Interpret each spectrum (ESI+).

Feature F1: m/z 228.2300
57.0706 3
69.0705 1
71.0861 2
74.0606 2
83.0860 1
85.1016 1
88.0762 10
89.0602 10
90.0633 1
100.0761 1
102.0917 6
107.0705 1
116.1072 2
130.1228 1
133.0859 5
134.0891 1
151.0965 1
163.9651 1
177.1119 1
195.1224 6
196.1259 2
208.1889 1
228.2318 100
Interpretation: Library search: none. No confident formula. Retention 19.1 min.

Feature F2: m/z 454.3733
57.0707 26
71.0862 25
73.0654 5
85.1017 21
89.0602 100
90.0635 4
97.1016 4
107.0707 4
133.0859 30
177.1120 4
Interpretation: [M+NH4]+ of C23H48O7; a weak lead is CCCCCCCCCCCOCCOCCOCCOCCOCCOCCO or something close to it. Class: Organooxygen compounds. Retention 19.0 min.
Structure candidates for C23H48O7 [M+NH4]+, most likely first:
- CCCCCCCCCCCOCCOCCOCCOCCOCCOCCO 65%
- not listed 35%
Fragment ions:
- m/z 177.1120 C8H17O4+
- m/z 133.0859 C6H13O3+
- m/z 107.0707 C4H11O3+
- m/z 97.1016 C7H13+
- m/z 89.0602 C4H9O2+
- m/z 85.1017 C6H13+
- m/z 73.0654 C4H9O+
- m/z 71.0862 C5H11+
- m/z 57.0707 C4H9+

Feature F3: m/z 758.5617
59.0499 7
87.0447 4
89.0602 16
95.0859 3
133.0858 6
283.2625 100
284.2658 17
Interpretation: The ion is C38H80NO13+. Retention 19.5 min.

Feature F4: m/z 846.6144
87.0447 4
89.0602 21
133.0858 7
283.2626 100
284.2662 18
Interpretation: Tentative composition C42H88NO15+. Retention 19.3 min.

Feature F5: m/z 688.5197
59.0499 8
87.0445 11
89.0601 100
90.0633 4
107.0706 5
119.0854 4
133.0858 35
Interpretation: Ion C34H74NO12+, likely [M+NH4]+ of C34H70O12; structure open. Retention 19.4 min.
Structure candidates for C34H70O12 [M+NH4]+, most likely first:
- CCCCCCCCCCCCOCCOCCOCCOCCOCCOCCOCCOCCOCCOCCOCCO 36%
- CCCCCCCCCCC(C)OCCOCCOCCOCCOCCOCCOCCOCCOCCOCCOCCO (in silico) 4%
- not listed 60%
Fragment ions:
- m/z 133.0858 C6H13O3+
- m/z 119.0854 C9H11+
- m/z 107.0706 C4H11O3+
- m/z 89.0601 C4H9O2+
- m/z 87.0445 C4H7O2+
- m/z 59.0499 C3H7O+

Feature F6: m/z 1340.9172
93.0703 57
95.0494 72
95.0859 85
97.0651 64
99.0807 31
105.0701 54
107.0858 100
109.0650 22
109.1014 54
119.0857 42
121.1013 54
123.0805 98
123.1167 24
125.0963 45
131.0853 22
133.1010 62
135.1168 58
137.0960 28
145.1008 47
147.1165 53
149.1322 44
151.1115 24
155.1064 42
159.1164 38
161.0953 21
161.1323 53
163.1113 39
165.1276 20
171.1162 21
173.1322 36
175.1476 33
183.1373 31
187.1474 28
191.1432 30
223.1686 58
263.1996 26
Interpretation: Tentative composition C73H130NO20+. Retention 19.2 min.
Fragment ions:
- m/z 191.1432 C13H19O+
- m/z 173.1322 C13H17+
- m/z 165.1276 C11H17O+
- m/z 161.1323 C12H17+
- m/z 159.1164 C12H15+
- m/z 155.1064 C9H15O2+
- m/z 151.1115 C10H15O+
- m/z 149.1322 C11H17+
- m/z 147.1165 C11H15+
- m/z 145.1008 C11H13+
- m/z 137.0960 C9H13O+
- m/z 135.1168 C10H15+
- m/z 133.1010 C10H13+
- m/z 131.0853 C10H11+
- m/z 125.0963 C8H13O+
- m/z 123.1167 C9H15+
- m/z 123.0805 C8H11O+
- m/z 121.1013 C9H13+
- m/z 119.0857 C9H11+
- m/z 109.1014 C8H13+
- m/z 109.0650 C7H9O+
- m/z 107.0858 C8H11+
- m/z 105.0701 C8H9+
- m/z 99.0807 C6H11O+
- m/z 97.0651 C6H9O+
- m/z 95.0859 C7H11+
- m/z 95.0494 C6H7O+
- m/z 93.0703 C7H9+

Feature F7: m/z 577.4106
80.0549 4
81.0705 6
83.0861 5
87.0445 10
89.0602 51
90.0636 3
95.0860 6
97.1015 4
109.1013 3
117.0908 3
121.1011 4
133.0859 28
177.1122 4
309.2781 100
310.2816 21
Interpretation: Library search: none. No confident formula. By mass alone: 133.0859 C6H13O3+, 95.0860 C7H11+, 89.0602 C4H9O2+, 87.0445 C4H7O2+, 83.0861 C6H11+, 81.0705 C6H9+. Retention 19.4 min.

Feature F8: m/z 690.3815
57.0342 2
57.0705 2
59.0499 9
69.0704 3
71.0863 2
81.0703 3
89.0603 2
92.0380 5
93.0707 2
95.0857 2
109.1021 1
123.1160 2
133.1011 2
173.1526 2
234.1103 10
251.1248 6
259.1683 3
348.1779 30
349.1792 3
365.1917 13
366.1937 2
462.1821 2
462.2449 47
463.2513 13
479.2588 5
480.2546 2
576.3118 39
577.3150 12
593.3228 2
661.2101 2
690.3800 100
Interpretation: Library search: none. No confident formula. By mass alone: 95.0857 C7H11+, 81.0703 C6H9+, 69.0704 C5H9+, 59.0499 C3H7O+. Retention 19.2 min.

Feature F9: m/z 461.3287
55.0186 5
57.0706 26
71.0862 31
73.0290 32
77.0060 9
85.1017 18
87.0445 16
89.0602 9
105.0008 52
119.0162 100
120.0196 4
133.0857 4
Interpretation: Tentative composition C25H49O5S+. Retention 19.3 min.
Fragment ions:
- m/z 119.0162 C4H7O2S+
- m/z 105.0008 C3H5O2S+
- m/z 87.0445 C4H7O2+
- m/z 85.1017 C6H13+
- m/z 77.0060 C2H5OS+
- m/z 73.0290 C3H5O2+
- m/z 71.0862 C5H11+
- m/z 57.0706 C4H9+
- m/z 55.0186 C3H3O+

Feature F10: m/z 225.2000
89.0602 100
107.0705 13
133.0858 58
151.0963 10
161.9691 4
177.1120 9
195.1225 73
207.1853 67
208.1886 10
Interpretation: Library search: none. No confident formula. Retention 19.3 min.

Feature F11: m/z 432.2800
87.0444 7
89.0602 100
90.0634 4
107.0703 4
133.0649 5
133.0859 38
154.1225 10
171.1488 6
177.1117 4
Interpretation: Likely Nonaethylene glycol, OCCOCCOCCOCCOCCOCCOCCOCCOCCO or a close isomer (C18H38O10, [M+NH4]+). Class: Organooxygen compounds. Retention 19.1 min.
Structure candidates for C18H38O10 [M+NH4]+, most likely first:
- Nonaethylene glycol, OCCOCCOCCOCCOCCOCCOCCOCCOCCO 42%
- not listed 58%
Fragment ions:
- m/z 154.1225 C9H16NO+
- m/z 133.0859 C6H13O3+
- m/z 133.0649 C9H9O+
- m/z 107.0703 C4H11O3+
- m/z 89.0602 C4H9O2+
- m/z 87.0444 C4H7O2+

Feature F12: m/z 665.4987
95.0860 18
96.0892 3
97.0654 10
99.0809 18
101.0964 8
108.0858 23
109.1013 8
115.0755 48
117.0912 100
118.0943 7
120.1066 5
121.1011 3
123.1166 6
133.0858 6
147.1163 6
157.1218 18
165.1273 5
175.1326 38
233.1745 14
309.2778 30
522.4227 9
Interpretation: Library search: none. No confident formula. By mass alone: 117.0912 C6H13O2+, 115.0755 C6H11O2+, 109.1013 C8H13+, 101.0964 C6H13O+, 99.0809 C6H11O+, 97.0654 C6H9O+, 95.0860 C7H11+. Retention 19.4 min.

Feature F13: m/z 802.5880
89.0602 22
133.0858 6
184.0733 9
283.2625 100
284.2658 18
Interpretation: The ion is C40H84NO14+. Retention 19.4 min.

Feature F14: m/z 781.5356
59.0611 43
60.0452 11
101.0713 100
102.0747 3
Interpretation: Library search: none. No confident formula. By mass alone: 101.0713 C4H9N2O+, 60.0452 C2H6NO+, 59.0611 C2H7N2+. Retention 19.0 min.

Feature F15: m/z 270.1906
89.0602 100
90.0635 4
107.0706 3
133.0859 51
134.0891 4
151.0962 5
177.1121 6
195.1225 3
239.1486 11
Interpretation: [M+NH4]+ of C11H24O6; a weak lead is 2,5,8,11,14-Pentaoxahexadecan-16-ol, COCCOCCOCCOCCOCCO or something close to it. Class: Organooxygen compounds. Retention 19.0 min.
Structure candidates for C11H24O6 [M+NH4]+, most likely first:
- 2,5,8,11,14-Pentaoxahexadecan-16-ol, COCCOCCOCCOCCOCCO 41%
- not listed 59%
Fragment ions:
- m/z 177.1121 C8H17O4+ (loss of C3H11NO2)
- m/z 151.0962 C6H15O4+
- m/z 133.0859 C6H13O3+
- m/z 89.0602 C4H9O2+

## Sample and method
Source: Theonella swinhoei
Acquired on: Q Exactive
Preparation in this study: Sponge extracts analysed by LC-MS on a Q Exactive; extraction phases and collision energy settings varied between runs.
Dataset: Theonella swinhoei (white chemotype)
MassIVE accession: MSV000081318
